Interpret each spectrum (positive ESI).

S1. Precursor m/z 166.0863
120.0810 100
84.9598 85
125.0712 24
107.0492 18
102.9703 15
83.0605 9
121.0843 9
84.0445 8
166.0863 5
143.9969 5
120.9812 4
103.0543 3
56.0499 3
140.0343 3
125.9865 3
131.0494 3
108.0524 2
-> [M+H]+ of C9H11NO2; best candidate, uncertain: Phenylalanine, NC(Cc1ccccc1)C(=O)O. Much of the strong signal is not assigned to this ion. Elutes at 1.1 min.

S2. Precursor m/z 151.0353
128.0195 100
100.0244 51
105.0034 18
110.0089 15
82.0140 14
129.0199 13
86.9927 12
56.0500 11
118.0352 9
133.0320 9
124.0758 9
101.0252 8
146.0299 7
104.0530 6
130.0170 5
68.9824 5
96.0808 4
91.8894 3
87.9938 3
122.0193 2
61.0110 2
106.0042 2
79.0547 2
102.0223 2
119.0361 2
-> Probably not a sample metabolite as such: magnesium adduct ion, MgC5H7N2O2+. Elutes at 0.9 min.

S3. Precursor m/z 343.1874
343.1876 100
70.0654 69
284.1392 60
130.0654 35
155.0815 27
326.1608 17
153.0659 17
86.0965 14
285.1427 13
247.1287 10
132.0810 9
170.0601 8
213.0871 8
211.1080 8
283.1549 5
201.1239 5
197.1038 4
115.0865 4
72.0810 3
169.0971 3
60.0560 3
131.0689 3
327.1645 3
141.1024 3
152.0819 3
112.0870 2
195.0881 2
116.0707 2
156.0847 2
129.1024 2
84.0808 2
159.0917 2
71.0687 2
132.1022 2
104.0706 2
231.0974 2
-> Ion formula probably C17H23N6O2+. Elutes at 1.1 min.
Peak assignments: 343.1876 precursor; 326.1608 C17H20N5O2+ loss of NH3; 284.1392 C16H18N3O2+ loss of CH5N3; 283.1549 C16H19N4O+ loss of CH4N2O; 197.1038 C8H13N4O2+; 170.0601 C11H8NO+; 169.0971 C8H13N2O2+; 155.0815 C7H11N2O2+; 153.0659 C7H9N2O2+; 141.1024 C7H13N2O+; 132.0810 C9H10N+; 130.0654 C9H8N+; 115.0865 C5H11N2O+; 86.0965 C5H12N+; 72.0810 C4H10N+; 70.0654 C4H8N+
Chance of each structure for C17H22N6O2 [M+H]+: NC(N)=NCCCC1NC(=O)C(Cc2c[nH]c3ccccc23)NC1=O (0.35); not listed (0.65)

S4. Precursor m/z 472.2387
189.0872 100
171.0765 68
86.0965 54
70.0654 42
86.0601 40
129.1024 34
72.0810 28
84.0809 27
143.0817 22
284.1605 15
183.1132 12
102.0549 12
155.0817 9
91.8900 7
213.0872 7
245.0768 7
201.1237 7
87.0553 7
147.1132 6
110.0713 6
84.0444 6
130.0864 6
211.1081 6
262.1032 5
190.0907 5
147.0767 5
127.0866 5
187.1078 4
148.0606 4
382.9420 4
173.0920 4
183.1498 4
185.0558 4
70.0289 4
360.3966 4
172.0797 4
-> Ion C20H34N5O8+, likely [M+H]+ of C20H33N5O8; structure open. A better scan would help confirm this. Elutes at 0.8 min.
Peak assignments: 284.1605 C13H22N3O4+; 262.1032 C9H16N3O6+; 245.0768 C9H13N2O6+; 213.0872 C9H13N2O4+; 211.1081 C10H15N2O3+; 201.1237 C9H17N2O3+; 189.0872 C7H13N2O4+; 187.1078 C8H15N2O3+; 183.1132 C9H15N2O2+; 173.0920 C7H13N2O3+; 171.0765 C7H11N2O3+; 155.0817 C7H11N2O2+; 148.0606 C5H10NO4+; 147.1132 C6H15N2O2+; 147.0767 C5H11N2O3+; 143.0817 C6H11N2O2+; 130.0864 C6H12NO2+; 129.1024 C6H13N2O+; 127.0866 C6H11N2O+; 110.0713 C5H8N3+; 102.0549 C4H8NO2+; 87.0553 C3H7N2O+; 86.0965 C5H12N+; 86.0601 C4H8NO+; 84.0809 C5H10N+; 84.0444 C4H6NO+; 72.0810 C4H10N+; 70.0654 C4H8N+

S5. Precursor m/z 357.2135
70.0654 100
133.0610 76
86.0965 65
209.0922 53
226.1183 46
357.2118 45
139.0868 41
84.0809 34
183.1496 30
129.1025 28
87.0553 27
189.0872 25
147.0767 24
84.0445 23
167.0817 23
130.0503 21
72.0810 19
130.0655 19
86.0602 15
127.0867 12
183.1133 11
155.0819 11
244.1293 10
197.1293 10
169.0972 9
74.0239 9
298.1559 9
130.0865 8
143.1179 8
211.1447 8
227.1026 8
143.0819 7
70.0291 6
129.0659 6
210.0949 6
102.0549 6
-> Ion C16H29N4O5+, likely [M+H]+ of C16H28N4O5; structure open. Elutes at 1.0 min.
Peak assignments: 357.2118 precursor; 244.1293 C10H18N3O4+; 227.1026 C10H15N2O4+; 226.1183 C10H16N3O3+; 211.1447 C11H19N2O2+; 209.0922 C10H13N2O3+; 197.1293 C10H17N2O2+; 189.0872 C7H13N2O4+; 183.1496 C10H19N2O+; 183.1133 C9H15N2O2+; 169.0972 C8H13N2O2+; 167.0817 C8H11N2O2+; 155.0819 C7H11N2O2+; 147.0767 C5H11N2O3+; 143.1179 C7H15N2O+; 143.0819 C6H11N2O2+; 139.0868 C7H11N2O+; 133.0610 C4H9N2O3+; 130.0865 C6H12NO2+; 130.0655 C9H8N+; 130.0503 C5H8NO3+; 129.1025 C6H13N2O+; 129.0659 C5H9N2O2+; 127.0867 C6H11N2O+; 102.0549 C4H8NO2+; 87.0553 C3H7N2O+; 86.0965 C5H12N+; 86.0602 C4H8NO+; 84.0809 C5H10N+; 84.0445 C4H6NO+; 74.0239 C2H4NO2+; 72.0810 C4H10N+; 70.0654 C4H8N+; 70.0291 C3H4NO+
Chance of each structure for C16H28N4O5 [M+H]+: Ile-Pro-Gln, CCC(C)C(N)C(=O)N1CCCC1C(=O)NC(CCC(N)=O)C(=O)O (0.21); Leu-Pro-Gln, CC(C)CC(N)C(=O)N1CCCC1C(=O)NC(CCC(N)=O)C(=O)O (0.19); Pro-Ile-Gln, CCC(C)C(NC(=O)C1CCCN1)C(=O)NC(CCC(N)=O)C(=O)O (0.08); Pro-Gln-Ile, CCC(C)C(NC(=O)C(CCC(N)=O)NC(=O)C1CCCN1)C(=O)O (0.03); not listed (0.49)

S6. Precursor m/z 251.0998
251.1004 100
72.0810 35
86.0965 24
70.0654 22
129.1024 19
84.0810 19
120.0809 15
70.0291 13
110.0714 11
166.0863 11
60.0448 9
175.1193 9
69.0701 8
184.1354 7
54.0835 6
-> Ion C10H16N2NaO4+, likely [M+Na]+ of C10H16N2O4; structure open. Class: Carboxylic acids and derivatives. A better scan would help confirm this. Elutes at 0.8 min.
Peak assignments: 251.1004 precursor; 166.0863 C9H12NO2+ loss of CH4NNaO2; 129.1024 C6H13N2O+; 120.0809 C8H10N+; 86.0965 C5H12N+; 84.0810 C5H10N+; 72.0810 C4H10N+; 70.0654 C4H8N+; 70.0291 C3H4NO+; 69.0701 C5H9+; 60.0448 C2H6NO+

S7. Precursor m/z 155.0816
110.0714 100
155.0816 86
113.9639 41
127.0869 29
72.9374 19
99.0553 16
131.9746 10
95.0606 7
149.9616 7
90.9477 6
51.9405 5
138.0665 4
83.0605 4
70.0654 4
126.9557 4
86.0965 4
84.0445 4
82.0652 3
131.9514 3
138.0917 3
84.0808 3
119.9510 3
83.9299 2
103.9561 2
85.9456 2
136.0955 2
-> Ion formula probably C7H11N2O2+. Elutes at 1.0 min.

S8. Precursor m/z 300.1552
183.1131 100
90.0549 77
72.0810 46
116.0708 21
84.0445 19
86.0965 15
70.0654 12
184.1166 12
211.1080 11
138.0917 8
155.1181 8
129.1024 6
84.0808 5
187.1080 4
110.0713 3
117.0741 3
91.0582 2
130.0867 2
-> Ion C13H22N3O5+, likely [M+H]+ of C13H21N3O5; structure open. Elutes at 0.8 min.
Peak assignments: 211.1080 C10H15N2O3+ loss of C3H7NO2; 183.1131 C9H15N2O2+; 155.1181 C8H15N2O+; 138.0917 C8H12NO+; 129.1024 C6H13N2O+; 116.0708 C5H10NO2+; 90.0549 C3H8NO2+; 86.0965 C5H12N+; 84.0808 C5H10N+; 84.0445 C4H6NO+; 72.0810 C4H10N+; 70.0654 C4H8N+
Chance of each structure for C13H21N3O5 [M+H]+: CC(NC(=O)C(NC(=O)C1CCC(=O)N1)C(C)C)C(=O)O (in silico) (0.11); CC(NC(=O)C1CCC(=O)N1)C(=O)NC(C(=O)O)C(C)C (in silico) (0.03); not listed (0.86)

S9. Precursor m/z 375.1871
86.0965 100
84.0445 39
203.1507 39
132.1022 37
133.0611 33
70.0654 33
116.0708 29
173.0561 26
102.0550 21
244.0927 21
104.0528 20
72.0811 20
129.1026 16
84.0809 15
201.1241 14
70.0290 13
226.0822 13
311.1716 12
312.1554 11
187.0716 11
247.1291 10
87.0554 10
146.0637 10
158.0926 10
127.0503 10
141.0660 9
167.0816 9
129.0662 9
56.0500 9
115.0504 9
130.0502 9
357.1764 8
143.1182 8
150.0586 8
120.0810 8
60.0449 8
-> Ion C15H27N4O7+, likely [M+H]+ of C15H26N4O7; structure open. Elutes at 0.9 min.
Peak assignments: 357.1764 C15H25N4O6+ loss of H2O; 312.1554 C14H22N3O5+ loss of CH5NO2; 311.1716 C14H23N4O4+ loss of CH2O2 + H2O; 247.1291 C10H19N2O5+; 244.0927 C9H14N3O5+; 226.0822 C9H12N3O4+; 203.1507 C8H19N4O2+; 201.1241 C9H17N2O3+; 187.0716 C7H11N2O4+; 173.0561 C6H9N2O4+; 167.0816 C8H11N2O2+; 158.0926 C6H12N3O2+; 143.1182 C7H15N2O+; 141.0660 C6H9N2O2+; 133.0611 C4H9N2O3+; 132.1022 C6H14NO2+; 130.0502 C5H8NO3+; 129.1026 C6H13N2O+; 129.0662 C5H9N2O2+; 127.0503 C5H7N2O2+; 120.0810 C8H10N+; 116.0708 C5H10NO2+; 115.0504 C4H7N2O2+; 102.0550 C4H8NO2+; 87.0554 C3H7N2O+; 86.0965 C5H12N+; 84.0809 C5H10N+; 84.0445 C4H6NO+; 72.0811 C4H10N+; 70.0654 C4H8N+; 70.0290 C3H4NO+; 60.0449 C2H6NO+; 56.0500 C3H6N+

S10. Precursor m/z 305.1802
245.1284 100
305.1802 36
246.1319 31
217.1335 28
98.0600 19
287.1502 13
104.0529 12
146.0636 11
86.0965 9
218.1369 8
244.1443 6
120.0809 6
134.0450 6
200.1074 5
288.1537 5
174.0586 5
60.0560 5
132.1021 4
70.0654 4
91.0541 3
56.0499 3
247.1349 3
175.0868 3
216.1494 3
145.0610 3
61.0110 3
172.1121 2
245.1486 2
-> [M+H]+ of C15H21N5O2; a weak lead is N=C(N)NCCCC1NC(=O)C(Cc2ccccc2)NC1=O or something close to it. The selected precursor is its M+1 isotope peak. Elutes at 0.9 min.

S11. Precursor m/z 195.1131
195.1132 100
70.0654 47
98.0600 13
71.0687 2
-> [M+H]+ of C10H14N2O2; a weak lead is O=C1C2CCCN2C(=O)C2CCCN12 or something close to it. Elutes at 0.8 min.
Peak assignments: 195.1132 precursor; 98.0600 C5H8NO+ loss of C5H7NO; 70.0654 C4H8N+
Chance of each structure for C10H14N2O2 [M+H]+: O=C1C2CCCN2C(=O)C2CCCN12 (0.68); not listed (0.32)

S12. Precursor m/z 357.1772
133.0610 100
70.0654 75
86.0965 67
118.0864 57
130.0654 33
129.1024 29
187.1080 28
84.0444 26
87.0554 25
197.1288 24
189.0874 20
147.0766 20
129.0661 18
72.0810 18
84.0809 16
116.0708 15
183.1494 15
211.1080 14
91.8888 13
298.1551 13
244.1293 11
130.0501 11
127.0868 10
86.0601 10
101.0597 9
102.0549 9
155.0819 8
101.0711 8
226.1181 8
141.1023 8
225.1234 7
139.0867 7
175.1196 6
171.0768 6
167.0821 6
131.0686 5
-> Ion C15H25N4O6+, likely [M+H]+ of C15H24N4O6; structure open. Elutes at 1.1 min.
Peak assignments: 244.1293 C10H18N3O4+; 226.1181 C10H16N3O3+; 225.1234 C11H17N2O3+; 211.1080 C10H15N2O3+; 197.1288 C10H17N2O2+; 189.0874 C7H13N2O4+; 187.1080 C8H15N2O3+; 183.1494 C10H19N2O+; 175.1196 C6H15N4O2+; 171.0768 C7H11N2O3+; 167.0821 C8H11N2O2+; 155.0819 C7H11N2O2+; 147.0766 C5H11N2O3+; 141.1023 C7H13N2O+; 139.0867 C7H11N2O+; 133.0610 C4H9N2O3+; 130.0654 C9H8N+; 130.0501 C5H8NO3+; 129.1024 C6H13N2O+; 129.0661 C5H9N2O2+; 127.0868 C6H11N2O+; 118.0864 C5H12NO2+; 116.0708 C5H10NO2+; 102.0549 C4H8NO2+; 101.0711 C4H9N2O+; 101.0597 C5H9O2+; 87.0554 C3H7N2O+; 86.0965 C5H12N+; 86.0601 C4H8NO+; 84.0809 C5H10N+; 84.0444 C4H6NO+; 72.0810 C4H10N+; 70.0654 C4H8N+

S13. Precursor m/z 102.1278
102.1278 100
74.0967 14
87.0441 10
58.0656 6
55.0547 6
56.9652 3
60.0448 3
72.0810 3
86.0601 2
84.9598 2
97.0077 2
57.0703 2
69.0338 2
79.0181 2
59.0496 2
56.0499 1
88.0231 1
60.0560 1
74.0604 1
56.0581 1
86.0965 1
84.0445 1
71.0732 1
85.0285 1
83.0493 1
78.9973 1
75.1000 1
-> [M+H]+ of C6H15N; best candidate, uncertain: Triethylamine, CCN(CC)CC. Class: Organonitrogen compounds. Elutes at 0.9 min.
Peak assignments: 102.1278 precursor; 86.0965 C5H12N+ loss of CH4; 74.0967 C4H12N+ loss of C2H4; 72.0810 C4H10N+ loss of C2H6; 58.0656 C3H8N+ loss of C3H8; 57.0703 C4H9+ loss of C2H7N; 55.0547 C4H7+ loss of C2H9N
Chance of each structure for C6H15N [M+H]+: Triethylamine, CCN(CC)CC (0.60); N,N-dimethylbutylamine, CCCCN(C)C (0.03); not listed (0.37)

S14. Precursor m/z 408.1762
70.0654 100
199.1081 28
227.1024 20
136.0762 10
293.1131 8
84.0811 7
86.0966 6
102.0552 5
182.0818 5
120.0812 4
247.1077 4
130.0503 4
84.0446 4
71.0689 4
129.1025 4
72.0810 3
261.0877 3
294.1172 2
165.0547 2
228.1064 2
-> Likely Pro-Glu-Tyr, O=C(O)CCC(NC(=O)C1CCCN1)C(=O)NC(Cc1ccc(O)cc1)C(=O)O or a close isomer (C19H25N3O7, [M+H]+). Elutes at 0.9 min.
Peak assignments: 293.1131 C14H17N2O5+; 247.1077 C13H15N2O3+; 227.1024 C10H15N2O4+; 199.1081 C9H15N2O3+; 182.0818 C9H12NO3+; 136.0762 C8H10NO+; 130.0503 C5H8NO3+; 120.0812 C8H10N+; 102.0552 C4H8NO2+; 86.0966 C5H12N+; 84.0811 C5H10N+; 84.0446 C4H6NO+; 70.0654 C4H8N+
Chance of each structure for C19H25N3O7 [M+H]+: Pro-Glu-Tyr, O=C(O)CCC(NC(=O)C1CCCN1)C(=O)NC(Cc1ccc(O)cc1)C(=O)O (0.71); not listed (0.29)

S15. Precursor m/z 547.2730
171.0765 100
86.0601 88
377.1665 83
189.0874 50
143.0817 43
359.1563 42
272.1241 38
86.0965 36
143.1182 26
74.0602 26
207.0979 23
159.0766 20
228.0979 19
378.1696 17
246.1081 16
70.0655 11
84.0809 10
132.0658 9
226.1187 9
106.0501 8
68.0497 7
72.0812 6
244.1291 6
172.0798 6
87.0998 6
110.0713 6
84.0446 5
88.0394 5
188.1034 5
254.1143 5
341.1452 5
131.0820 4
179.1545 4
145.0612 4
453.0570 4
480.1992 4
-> Ion formula probably C22H39N6O10+. Elutes at 0.9 min.
Peak assignments: 377.1665 C14H25N4O8+; 359.1563 C14H23N4O7+; 272.1241 C11H18N3O5+; 254.1143 C11H16N3O4+; 246.1081 C9H16N3O5+; 244.1291 C10H18N3O4+; 228.0979 C9H14N3O4+; 226.1187 C10H16N3O3+; 207.0979 C7H15N2O5+; 189.0874 C7H13N2O4+; 188.1034 C7H14N3O3+; 179.1545 C11H19N2+; 171.0765 C7H11N2O3+; 159.0766 C6H11N2O3+; 145.0612 C5H9N2O3+; 143.1182 C7H15N2O+; 143.0817 C6H11N2O2+; 132.0658 C5H10NO3+; 131.0820 C5H11N2O2+; 110.0713 C5H8N3+; 106.0501 C3H8NO3+; 88.0394 C3H6NO2+; 86.0965 C5H12N+; 86.0601 C4H8NO+; 84.0809 C5H10N+; 84.0446 C4H6NO+; 74.0602 C3H8NO+; 72.0812 C4H10N+; 70.0655 C4H8N+; 68.0497 C4H6N+
Chance of each structure for C22H38N6O10 [M+H]+: CC(=O)NC(C)C(=O)NC(CC(=O)O)C(=O)NC(C(=O)NC(CO)C(=O)NC(CC(C)C)C(N)=O)C(C)O (0.20); not listed (0.80)

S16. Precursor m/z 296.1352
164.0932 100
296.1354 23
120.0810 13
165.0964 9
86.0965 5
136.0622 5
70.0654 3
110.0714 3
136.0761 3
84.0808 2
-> [M+H]+ of C12H17N5O4; a weak lead is N6,N6-Dimethyladenosine, CN(C)c1ncnc2c1ncn2C1OC(CO)C(O)C1O or something close to it. Elutes at 1.0 min.
Peak assignments: 296.1354 precursor; 164.0932 C7H10N5+; 136.0622 C5H6N5+; 120.0810 C8H10N+; 86.0965 C5H12N+
Chance of each structure for C12H17N5O4 [M+H]+: n6-ethyladenosine, CCNc1ncnc2c1ncn2C1OC(CO)C(O)C1O (0.30); N6,N6-Dimethyladenosine, CN(C)c1ncnc2c1ncn2C1OC(CO)C(O)C1O (0.07); not listed (0.63)

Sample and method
Sample origin: Clostridium sporogenes
Acquired on: Q Exactive
Preparation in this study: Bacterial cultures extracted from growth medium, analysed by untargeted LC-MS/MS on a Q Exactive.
This injection: strain: G000007625 | Clostridium sporogenes ATCC 15579; material: bacterial culture; treatment: no bile acids (control); time: 72 h
Data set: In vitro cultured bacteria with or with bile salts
Tags: Bile acids, Mono-culture
MassIVE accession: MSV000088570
